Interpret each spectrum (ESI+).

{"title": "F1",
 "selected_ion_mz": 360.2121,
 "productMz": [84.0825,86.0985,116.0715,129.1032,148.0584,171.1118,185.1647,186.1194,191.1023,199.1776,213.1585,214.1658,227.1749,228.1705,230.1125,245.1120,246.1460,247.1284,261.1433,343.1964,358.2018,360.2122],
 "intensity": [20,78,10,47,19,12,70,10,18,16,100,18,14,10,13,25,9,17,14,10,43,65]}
Likely formula C16H29N3O6 ([M+H]+, ion C16H30N3O6+). RT = 115 s

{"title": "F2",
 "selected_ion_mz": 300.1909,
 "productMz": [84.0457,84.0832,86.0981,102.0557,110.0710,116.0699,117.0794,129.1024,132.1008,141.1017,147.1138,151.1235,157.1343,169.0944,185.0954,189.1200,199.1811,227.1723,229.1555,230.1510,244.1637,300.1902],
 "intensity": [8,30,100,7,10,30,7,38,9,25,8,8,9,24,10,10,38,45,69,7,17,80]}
By mass alone: 157.1343 C8H17N2O+, 151.1235 C9H15N2+, 129.1024 C6H13N2O+, 110.0710 C5H8N3+, 102.0557 C4H8NO2+. RT = 125 s

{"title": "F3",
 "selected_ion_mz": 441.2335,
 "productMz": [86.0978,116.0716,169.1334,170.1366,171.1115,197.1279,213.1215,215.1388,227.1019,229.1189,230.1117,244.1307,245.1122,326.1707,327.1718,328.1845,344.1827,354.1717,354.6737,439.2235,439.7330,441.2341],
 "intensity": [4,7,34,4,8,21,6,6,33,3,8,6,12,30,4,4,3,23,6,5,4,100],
 "ion": ["","C5H10NO2+","C9H17N2O+","","","C10H17N2O2+","","C10H19N2O3+","C10H15N2O4+","C10H17N2O4+","","","","C15H24N3O5+ loss of C5H9NO2","","","C15H26N3O6+ loss of C5H7NO","","","","","precursor"]}
Tentative composition C20H33N4O7+. This ion alone may not settle the call. (p = 0.54). RT = 123 s

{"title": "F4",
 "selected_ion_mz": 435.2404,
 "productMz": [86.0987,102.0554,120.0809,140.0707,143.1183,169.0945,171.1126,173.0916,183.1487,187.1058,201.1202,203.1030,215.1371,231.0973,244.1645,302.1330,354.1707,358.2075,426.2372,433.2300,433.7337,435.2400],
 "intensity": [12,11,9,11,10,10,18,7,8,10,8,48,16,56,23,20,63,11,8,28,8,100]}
By mass alone: 173.0916 C7H13N2O3+, 143.1183 C7H15N2O+, 140.0707 C7H10NO2+, 120.0809 C8H10N+, 102.0554 C4H8NO2+. RT = 126 s

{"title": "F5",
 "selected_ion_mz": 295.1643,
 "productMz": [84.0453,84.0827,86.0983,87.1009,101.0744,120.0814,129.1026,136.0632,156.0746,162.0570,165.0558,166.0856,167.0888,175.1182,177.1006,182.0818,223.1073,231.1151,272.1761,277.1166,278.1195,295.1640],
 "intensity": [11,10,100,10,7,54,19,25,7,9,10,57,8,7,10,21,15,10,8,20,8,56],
 "ion": ["C4H6NO+","","","","","C8H10N+ loss of C7H13NO4","C6H13N2O+ loss of C9H10O3","C7H8N2O+•","","","C9H9O3+ loss of C6H14N2O","C9H12NO2+ loss of C6H11NO2","","","","C9H12NO3+ loss of C6H11NO","C11H15N2O3+ loss of C4H8O","","","","","precursor"]}
Composition C15H23N2O4+; not identified further. Likely class: Carboxylic acids and derivatives. This scan alone may not settle the call. (p = 0.97). RT = 123 s

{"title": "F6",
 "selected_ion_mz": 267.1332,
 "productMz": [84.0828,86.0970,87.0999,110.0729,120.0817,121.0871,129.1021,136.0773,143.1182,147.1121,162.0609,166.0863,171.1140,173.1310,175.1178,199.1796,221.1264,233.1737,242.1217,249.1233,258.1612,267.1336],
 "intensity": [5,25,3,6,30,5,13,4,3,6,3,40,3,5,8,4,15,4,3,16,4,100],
 "ion": ["","C5H12N+ loss of C8H7NO4","","","C8H10N+ loss of C5H9NO4","","C6H13N2O+ loss of C7H6O3","","C7H15N2O+ loss of C6H4O3","C6H15N2O2+ loss of C7H4O2","","C9H12NO2+ loss of C4H7NO2","","","","","","","","C13H17N2O3+ loss of H2O","","precursor"]}
[M+H]+ of C13H18N2O4; a weak lead is H-Thr-Phe-OH, CC(O)C(N)C(=O)NC(Cc1ccccc1)C(=O)O or something close to it. This scan alone may not settle the call. (p = 0.54). RT = 118 s.
Ranked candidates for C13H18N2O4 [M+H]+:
  H-Thr-Phe-OH, CC(O)C(N)C(=O)NC(Cc1ccccc1)C(=O)O 0.23
  something else 0.77

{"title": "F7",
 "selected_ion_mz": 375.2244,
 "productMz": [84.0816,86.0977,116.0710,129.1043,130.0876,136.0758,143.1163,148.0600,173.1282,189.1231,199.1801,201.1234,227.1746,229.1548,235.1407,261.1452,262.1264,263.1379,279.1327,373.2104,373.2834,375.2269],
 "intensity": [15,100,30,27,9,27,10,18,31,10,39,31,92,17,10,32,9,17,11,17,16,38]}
By mass alone: 136.0758 C8H10NO+, 116.0710 C5H10NO2+, 84.0816 C5H10N+. RT = 129 s

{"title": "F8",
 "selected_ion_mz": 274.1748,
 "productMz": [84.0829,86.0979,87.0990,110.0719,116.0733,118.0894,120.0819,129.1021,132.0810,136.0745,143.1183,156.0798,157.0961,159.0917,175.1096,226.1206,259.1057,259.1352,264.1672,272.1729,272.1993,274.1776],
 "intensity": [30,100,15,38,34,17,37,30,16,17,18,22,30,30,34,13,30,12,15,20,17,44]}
Tentative composition C12H24N3O4+. This scan alone may not settle the call. RT = 123 s

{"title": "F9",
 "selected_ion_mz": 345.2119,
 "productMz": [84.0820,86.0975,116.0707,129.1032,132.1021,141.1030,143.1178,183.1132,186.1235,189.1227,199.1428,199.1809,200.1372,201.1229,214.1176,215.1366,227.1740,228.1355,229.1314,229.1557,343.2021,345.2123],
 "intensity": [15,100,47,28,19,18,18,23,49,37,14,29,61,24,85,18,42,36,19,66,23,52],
 "ion": ["","C5H12N+","C5H10NO2+","C6H13N2O+","C6H14NO2+","C7H13N2O+","C7H15N2O+","C9H15N2O2+ loss of C6H14N2O3","C8H16N3O2+ loss of C7H13NO3","C8H17N2O3+ loss of C7H12N2O2","","C11H23N2O+ loss of C4H6N2O4","","C9H17N2O3+ loss of C6H12N2O2","","","","C10H18N3O3+ loss of C5H11NO2","","C11H21N2O3+ loss of C4H8N2O2","","precursor"]}
Likely formula C15H28N4O5 ([M+H]+, ion C15H29N4O5+). (p = 0.76). RT = 134 s

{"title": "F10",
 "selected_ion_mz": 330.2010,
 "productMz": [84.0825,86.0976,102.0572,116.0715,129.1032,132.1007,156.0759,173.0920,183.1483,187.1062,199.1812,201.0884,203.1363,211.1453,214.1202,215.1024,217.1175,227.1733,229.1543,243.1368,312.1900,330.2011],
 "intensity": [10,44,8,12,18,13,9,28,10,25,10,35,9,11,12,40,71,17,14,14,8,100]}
Likely formula C15H27N3O5 ([M+H]+, ion C15H28N3O5+). RT = 123 s

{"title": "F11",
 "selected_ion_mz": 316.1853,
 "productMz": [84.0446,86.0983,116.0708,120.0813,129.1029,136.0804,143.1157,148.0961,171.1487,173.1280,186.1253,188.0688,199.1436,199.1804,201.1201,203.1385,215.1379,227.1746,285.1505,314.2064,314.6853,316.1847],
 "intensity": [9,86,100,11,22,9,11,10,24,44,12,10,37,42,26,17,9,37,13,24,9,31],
 "ion": ["C4H6NO+","","C5H10NO2+","C8H10N+ loss of C6H16N2O5","C6H13N2O+ loss of C8H13NO4","","","C6H14NO3+ loss of C8H12N2O2","C9H19N2O+ loss of C5H7NO4","C8H17N2O2+ loss of C6H9NO3","","","C10H19N2O2+ loss of C4H7NO3","C11H23N2O+ loss of C3H3NO4","","C9H19N2O3+ loss of C5H7NO2","","","","","","precursor"]}
Likely formula C14H25N3O5 ([M+H]+, ion C14H26N3O5+). This scan alone may not settle the call. (p = 0.76). RT = 131 s

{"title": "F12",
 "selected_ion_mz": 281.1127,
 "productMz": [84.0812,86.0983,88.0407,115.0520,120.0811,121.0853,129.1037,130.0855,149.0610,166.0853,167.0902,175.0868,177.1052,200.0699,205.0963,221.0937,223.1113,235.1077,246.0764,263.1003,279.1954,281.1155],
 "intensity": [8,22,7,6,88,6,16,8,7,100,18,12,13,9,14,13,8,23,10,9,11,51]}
Losses from the precursor: H2O + NH3 to 246.0764, CH2O2 to 235.1077. By mass alone: 120.0811 C8H10N+, 84.0812 C5H10N+. RT = 118 s

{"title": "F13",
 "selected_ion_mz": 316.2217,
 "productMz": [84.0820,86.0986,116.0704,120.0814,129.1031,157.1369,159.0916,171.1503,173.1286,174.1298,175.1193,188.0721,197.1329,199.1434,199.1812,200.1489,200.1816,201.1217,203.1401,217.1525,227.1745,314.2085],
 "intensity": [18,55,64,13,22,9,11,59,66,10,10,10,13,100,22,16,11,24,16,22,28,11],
 "ion": ["","","C5H10NO2+","C8H10N+ loss of C7H20N2O4","C6H13N2O+ loss of C9H17NO3","","C10H11N2+ loss of C5H19NO4","C9H19N2O+ loss of C6H11NO3","C8H17N2O2+ loss of C7H13NO2","","","","","C10H19N2O2+ loss of C5H11NO2","C11H23N2O+ loss of C4H7NO3","","","","C9H19N2O3+ loss of C6H11NO","","",""]}
Likely formula C15H29N3O4 ([M+H]+, ion C15H30N3O4+). This scan alone may not settle the call. (p = 0.72). RT = 132 s

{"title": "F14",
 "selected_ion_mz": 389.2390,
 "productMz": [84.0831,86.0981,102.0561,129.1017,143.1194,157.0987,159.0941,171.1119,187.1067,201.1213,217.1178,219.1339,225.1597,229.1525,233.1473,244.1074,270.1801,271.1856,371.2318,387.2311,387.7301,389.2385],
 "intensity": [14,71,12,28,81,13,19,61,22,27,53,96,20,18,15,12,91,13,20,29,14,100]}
Composition C17H33N4O6+; not identified further. This scan alone may not settle the call. RT = 128 s

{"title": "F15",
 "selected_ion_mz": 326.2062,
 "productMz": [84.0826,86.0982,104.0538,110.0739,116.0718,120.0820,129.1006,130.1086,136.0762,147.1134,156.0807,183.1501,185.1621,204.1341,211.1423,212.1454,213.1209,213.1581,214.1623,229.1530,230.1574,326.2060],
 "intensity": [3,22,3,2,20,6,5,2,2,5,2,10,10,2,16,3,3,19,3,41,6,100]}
Composition C16H28N3O4+; not identified further. This scan alone may not settle the call. RT = 134 s

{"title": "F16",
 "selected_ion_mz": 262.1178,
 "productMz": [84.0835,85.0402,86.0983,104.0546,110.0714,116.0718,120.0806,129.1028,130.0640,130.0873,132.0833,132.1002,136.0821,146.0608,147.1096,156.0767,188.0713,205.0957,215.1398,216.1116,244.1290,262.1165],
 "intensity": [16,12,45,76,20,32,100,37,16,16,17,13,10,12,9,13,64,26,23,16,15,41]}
Composition C13H16N3O3+; not identified further. This scan alone may not settle the call. RT = 132 s

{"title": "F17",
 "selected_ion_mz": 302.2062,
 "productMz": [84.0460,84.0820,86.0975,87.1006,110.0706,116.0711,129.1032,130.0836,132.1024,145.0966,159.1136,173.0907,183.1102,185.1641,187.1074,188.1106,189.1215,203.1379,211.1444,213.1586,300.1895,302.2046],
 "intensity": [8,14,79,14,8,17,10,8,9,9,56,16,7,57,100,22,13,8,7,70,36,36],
 "ion": ["","","C5H12N+","","C5H8N3+ loss of C9H20O4","C5H10NO2+ loss of C9H18N2O2","C6H13N2O+ loss of C8H15NO3","","C6H14NO2+ loss of C8H14N2O2","C6H13N2O2+ loss of C8H15NO2","C7H15N2O2+ loss of C7H13NO2","","","C10H21N2O+ loss of C4H7NO3","C8H15N2O3+ loss of C6H13NO","","","","C11H19N2O2+ loss of C3H9NO2","","","precursor"]}
Tentative composition C14H28N3O4+. This scan alone may not settle the call. (p = 0.68). RT = 118 s.
Ranked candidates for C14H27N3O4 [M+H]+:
  Ala-Leu-Val, CC(C)CC(NC(=O)C(C)N)C(=O)NC(C(=O)O)C(C)C 0.11
  Ala-Ile-Val, CCC(C)C(NC(=O)C(C)N)C(=O)NC(C(=O)O)C(C)C 0.06
  something else 0.83

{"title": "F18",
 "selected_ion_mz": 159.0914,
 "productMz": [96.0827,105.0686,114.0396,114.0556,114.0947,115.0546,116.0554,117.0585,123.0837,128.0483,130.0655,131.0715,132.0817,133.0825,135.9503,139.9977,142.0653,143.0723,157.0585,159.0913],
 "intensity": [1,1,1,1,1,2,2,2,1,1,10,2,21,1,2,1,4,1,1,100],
 "ion": ["","","","","","C9H7+ loss of CH4N2","","","","","C9H8N+ loss of CH3N","","C9H10N+ loss of HCN","","","","C10H8N+ loss of NH3","","","precursor"]}
Composition C10H11N2+; not identified further. This scan alone may not settle the call. (p = 0.98). RT = 117 s.
Ranked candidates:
  1,2,3,4-tetrahydropyrrolo[2,3-b]indole, c1ccc2c3c([nH]c2c1)NCC3 as [M+H]+ 0.17
  2-amino-1-(1H-indol-3-yl)ethanol, NCC(O)c1c[nH]c2ccccc12 as [M+H-H2O]+ 0.03
  something else 0.80

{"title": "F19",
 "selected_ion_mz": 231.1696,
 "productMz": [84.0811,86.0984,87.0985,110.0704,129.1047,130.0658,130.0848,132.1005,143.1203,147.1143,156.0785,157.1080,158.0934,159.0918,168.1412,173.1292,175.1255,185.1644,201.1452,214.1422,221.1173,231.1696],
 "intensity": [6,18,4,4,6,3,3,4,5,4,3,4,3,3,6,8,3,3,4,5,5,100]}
Tentative composition C11H23N2O3+. RT = 126 s

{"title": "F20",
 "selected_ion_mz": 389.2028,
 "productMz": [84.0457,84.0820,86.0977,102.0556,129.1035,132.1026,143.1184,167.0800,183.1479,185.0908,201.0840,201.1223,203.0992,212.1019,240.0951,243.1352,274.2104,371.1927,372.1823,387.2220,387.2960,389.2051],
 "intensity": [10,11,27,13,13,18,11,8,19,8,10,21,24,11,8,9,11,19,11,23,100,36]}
Composition C16H29N4O7+; not identified further. This scan alone may not settle the call. RT = 120 s

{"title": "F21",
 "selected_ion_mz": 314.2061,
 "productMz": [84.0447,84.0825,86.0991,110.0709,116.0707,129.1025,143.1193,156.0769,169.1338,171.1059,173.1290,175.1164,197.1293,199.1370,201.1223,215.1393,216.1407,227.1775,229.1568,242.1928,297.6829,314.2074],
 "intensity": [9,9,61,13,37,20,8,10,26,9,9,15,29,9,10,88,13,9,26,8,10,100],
 "ion": ["C4H6NO+","","","C5H8N3+","C5H10NO2+ loss of C10H18N2O2","C6H13N2O+ loss of C9H15NO3","","C6H10N3O2+ loss of C9H18O2","C9H17N2O+ loss of C6H11NO3","","C8H17N2O2+ loss of C7H11NO2","","C10H17N2O2+ loss of C5H11NO2","","","C10H19N2O3+ loss of C5H9NO","","","C14H19N3+•","","","precursor"]}
Likely formula C15H27N3O4 ([M+H]+, ion C15H28N3O4+). (p = 0.89). RT = 125 s

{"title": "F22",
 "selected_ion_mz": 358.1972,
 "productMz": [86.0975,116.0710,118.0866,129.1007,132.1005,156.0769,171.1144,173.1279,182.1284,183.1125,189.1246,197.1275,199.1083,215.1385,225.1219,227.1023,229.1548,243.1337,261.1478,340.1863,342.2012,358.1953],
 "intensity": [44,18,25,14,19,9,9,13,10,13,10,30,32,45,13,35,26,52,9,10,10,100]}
Losses from the precursor: H2O to 340.1863, C5H7NO3 to 229.1548. By mass alone: 156.0769 C6H10N3O2+, 118.0866 C5H12NO2+, 116.0710 C5H10NO2+. RT = 134 s

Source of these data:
Organism: Mus musculus
Instrument: maXis
Preparation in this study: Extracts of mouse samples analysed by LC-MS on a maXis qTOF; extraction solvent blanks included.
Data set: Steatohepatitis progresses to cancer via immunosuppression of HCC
